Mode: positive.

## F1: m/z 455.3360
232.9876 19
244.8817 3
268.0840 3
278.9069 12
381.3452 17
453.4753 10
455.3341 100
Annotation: Tentative composition C24H48NaO6+. Another ion of the same compound would help confirm this. Retention time: 7.7 min.

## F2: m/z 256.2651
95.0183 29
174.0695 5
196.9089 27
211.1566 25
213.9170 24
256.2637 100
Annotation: Tentative composition C16H34NO+. This scan alone may not settle the call. Retention time: 7.1 min.

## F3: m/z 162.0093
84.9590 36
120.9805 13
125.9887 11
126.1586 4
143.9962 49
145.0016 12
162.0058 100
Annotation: Reads as inorganic or metal-containing ion. Estimated probability 0.80. Retention time: 6.4 min.

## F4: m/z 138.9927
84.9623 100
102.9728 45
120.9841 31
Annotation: Reads as calcium adduct ion (CaCH7O5+). Estimated probability 0.79. Retention time: 7.4 min.

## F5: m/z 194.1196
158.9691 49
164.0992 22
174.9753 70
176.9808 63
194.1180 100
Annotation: Reads as inorganic or metal-containing ion. Estimated probability 0.80. Retention time: 6.0 min.

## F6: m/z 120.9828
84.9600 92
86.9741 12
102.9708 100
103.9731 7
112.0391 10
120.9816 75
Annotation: Reads as inorganic or metal-containing ion. This scan alone may not settle the call. Estimated probability 0.68. Retention time: 6.1 min.

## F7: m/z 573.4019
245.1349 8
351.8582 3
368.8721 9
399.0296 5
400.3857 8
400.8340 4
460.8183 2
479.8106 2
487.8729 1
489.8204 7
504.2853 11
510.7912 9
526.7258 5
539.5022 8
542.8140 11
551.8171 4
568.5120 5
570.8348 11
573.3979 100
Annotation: Tentative composition C29H58NaO9+. Another ion of the same compound would help confirm this. Retention time: 7.4 min.

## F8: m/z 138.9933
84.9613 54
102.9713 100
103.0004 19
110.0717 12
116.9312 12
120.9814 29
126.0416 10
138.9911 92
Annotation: Reads as inorganic or metal-containing ion. Estimated probability 0.80. Retention time: 6.9 min.

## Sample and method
Acquired on: maXis
Method: C18 reverse phase, ESI positive, maXis
Run type: blank
Dataset: Shiseido skin samples
